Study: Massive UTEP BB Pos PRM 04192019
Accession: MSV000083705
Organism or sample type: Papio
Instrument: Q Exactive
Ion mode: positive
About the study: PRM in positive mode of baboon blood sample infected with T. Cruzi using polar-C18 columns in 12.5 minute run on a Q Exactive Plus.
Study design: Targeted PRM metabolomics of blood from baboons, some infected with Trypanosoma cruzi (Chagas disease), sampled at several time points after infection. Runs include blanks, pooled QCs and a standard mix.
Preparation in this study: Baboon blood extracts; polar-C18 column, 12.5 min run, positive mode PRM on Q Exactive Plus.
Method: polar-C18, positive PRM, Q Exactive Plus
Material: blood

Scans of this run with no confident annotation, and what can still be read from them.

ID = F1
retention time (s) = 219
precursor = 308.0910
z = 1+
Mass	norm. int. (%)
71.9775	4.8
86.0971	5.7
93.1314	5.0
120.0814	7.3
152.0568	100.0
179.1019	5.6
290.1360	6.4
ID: Formula candidates: C10H18N3O6S+ (score 0.11, explains 80%). Small ions: 120.0814 C8H10N+, 86.0971 C5H12N+.

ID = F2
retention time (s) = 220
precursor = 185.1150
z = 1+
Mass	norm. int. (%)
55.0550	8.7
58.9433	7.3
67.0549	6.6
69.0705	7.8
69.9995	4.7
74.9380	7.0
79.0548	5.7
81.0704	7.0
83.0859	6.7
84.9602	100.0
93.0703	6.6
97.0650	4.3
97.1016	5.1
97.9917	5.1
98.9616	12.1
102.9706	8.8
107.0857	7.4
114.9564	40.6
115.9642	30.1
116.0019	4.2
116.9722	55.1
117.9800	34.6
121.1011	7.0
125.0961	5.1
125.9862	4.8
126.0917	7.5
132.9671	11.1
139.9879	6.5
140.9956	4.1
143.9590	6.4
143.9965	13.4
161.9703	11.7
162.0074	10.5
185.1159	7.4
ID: Likely inorganic or metal-containing ion. This scan alone may not settle the call.

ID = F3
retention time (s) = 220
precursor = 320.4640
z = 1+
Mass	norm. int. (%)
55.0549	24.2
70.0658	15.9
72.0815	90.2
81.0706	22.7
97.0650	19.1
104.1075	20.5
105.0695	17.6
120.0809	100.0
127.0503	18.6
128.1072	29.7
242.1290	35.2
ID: Small ions: 120.0809 C8H10N+, 104.1075 C5H14NO+, 81.0706 C6H9+, 72.0815 C4H10N+, 70.0658 C4H8N+, 55.0549 C4H7+. Often a marker: 120.0809 (phenylalanine immonium), 104.1075 (choline), 70.0658 (proline immonium); isomers are possible.

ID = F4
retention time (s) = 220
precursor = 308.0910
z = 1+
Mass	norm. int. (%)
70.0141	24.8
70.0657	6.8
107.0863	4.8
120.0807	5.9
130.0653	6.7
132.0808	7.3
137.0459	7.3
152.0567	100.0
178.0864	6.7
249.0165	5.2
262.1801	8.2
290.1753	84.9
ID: Small ions: 130.0653 C9H8N+, 70.0657 C4H8N+.

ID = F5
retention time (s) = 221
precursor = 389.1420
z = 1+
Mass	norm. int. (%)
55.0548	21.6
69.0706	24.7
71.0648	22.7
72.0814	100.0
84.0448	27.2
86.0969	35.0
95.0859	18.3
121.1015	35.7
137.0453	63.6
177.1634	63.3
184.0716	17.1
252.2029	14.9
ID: Small ions: 121.1015 C9H13+, 95.0859 C7H11+, 86.0969 C5H12N+, 84.0448 C4H6NO+, 72.0814 C4H10N+, 69.0706 C5H9+, 55.0548 C4H7+. Often a marker: 84.0448 (glutamate or glutamine fragment); isomers are possible.

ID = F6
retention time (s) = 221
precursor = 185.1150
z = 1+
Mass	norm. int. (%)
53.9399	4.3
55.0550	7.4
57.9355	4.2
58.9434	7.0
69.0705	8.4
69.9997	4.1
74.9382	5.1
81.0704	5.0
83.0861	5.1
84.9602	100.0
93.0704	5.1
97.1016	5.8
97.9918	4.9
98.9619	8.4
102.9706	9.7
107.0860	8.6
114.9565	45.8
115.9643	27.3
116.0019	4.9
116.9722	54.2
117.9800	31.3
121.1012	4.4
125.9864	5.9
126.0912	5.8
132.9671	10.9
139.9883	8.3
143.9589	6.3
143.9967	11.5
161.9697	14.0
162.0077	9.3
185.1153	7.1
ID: Likely inorganic or metal-containing ion. This scan alone may not settle the call.

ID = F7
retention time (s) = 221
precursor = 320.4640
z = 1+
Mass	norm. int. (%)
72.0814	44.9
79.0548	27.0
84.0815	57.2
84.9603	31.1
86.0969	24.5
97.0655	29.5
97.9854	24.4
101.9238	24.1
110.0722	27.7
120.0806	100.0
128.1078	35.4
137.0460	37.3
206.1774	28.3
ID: Small ions: 86.0969 C5H12N+, 84.0815 C5H10N+, 79.0548 C6H7+, 72.0814 C4H10N+. Often a marker: 86.0969 (leucine or isoleucine immonium), 84.0815 (lysine or pipecolate immonium); isomers are possible.

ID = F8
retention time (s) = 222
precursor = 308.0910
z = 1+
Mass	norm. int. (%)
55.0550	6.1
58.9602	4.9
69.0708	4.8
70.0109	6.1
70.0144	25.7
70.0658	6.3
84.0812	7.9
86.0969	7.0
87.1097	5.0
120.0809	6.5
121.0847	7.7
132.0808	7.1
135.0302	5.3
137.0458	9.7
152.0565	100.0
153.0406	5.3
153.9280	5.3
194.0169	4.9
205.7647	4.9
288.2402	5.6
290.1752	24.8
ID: Small ions: 120.0809 C8H10N+, 86.0969 C5H12N+, 84.0812 C5H10N+, 70.0658 C4H8N+, 55.0550 C4H7+.

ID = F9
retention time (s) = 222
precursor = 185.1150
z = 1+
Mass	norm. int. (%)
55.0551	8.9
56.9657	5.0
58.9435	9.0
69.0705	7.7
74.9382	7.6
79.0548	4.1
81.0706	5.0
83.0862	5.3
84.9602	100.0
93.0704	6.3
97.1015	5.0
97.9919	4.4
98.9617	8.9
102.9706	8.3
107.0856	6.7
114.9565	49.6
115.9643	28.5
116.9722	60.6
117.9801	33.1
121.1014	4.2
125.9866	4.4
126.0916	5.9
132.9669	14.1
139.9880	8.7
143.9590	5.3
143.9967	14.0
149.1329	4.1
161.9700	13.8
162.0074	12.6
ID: Likely inorganic or metal-containing ion. This scan alone may not settle the call.

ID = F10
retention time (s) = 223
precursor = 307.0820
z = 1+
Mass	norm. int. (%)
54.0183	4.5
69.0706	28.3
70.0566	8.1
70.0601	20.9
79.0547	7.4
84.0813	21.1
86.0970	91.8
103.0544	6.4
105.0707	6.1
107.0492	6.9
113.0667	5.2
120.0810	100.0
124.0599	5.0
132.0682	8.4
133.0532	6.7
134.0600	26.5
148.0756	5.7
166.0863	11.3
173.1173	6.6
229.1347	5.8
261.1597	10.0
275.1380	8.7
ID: Small ions: 120.0810 C8H10N+, 105.0707 C8H9+, 103.0544 C8H7+, 86.0970 C5H12N+, 84.0813 C5H10N+, 79.0547 C6H7+, 69.0706 C5H9+. Often a marker: 120.0810 (phenylalanine immonium), 86.0970 (leucine or isoleucine immonium), 84.0813 (lysine or pipecolate immonium); isomers are possible.

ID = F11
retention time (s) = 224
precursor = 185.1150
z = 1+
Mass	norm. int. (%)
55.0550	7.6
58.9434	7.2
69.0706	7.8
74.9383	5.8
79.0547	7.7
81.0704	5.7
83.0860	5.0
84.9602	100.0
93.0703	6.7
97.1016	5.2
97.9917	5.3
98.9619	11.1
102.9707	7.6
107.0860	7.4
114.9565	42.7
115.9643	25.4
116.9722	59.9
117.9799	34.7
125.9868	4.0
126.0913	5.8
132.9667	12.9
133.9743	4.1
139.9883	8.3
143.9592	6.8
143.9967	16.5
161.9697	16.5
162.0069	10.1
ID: Likely inorganic or metal-containing ion. This scan alone may not settle the call.

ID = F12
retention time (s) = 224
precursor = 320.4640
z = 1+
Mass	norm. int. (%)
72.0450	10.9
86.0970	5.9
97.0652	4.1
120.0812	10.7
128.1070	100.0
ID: Small ions: 120.0812 C8H10N+, 86.0970 C5H12N+, 72.0450 C3H6NO+.

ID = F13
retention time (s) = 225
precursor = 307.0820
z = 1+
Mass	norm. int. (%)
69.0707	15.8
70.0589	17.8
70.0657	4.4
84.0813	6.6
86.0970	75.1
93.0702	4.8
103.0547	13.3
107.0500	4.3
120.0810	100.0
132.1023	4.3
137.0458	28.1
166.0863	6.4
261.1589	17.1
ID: Small ions: 120.0810 C8H10N+, 103.0547 C8H7+, 86.0970 C5H12N+, 84.0813 C5H10N+, 69.0707 C5H9+. Often a marker: 120.0810 (phenylalanine immonium), 86.0970 (leucine or isoleucine immonium); isomers are possible.

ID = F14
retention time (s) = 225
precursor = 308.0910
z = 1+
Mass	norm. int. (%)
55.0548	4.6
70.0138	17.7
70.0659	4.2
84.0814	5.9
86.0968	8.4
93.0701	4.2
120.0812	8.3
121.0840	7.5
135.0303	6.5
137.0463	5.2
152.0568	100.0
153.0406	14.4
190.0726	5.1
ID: Formula candidates: C10H18N3O6S+ (score 0.10, explains 86%). Small ions: 120.0812 C8H10N+, 86.0968 C5H12N+, 84.0814 C5H10N+.

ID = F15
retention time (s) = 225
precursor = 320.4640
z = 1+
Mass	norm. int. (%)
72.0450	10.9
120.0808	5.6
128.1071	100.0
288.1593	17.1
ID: Small ions: 120.0808 C8H10N+, 72.0450 C3H6NO+.
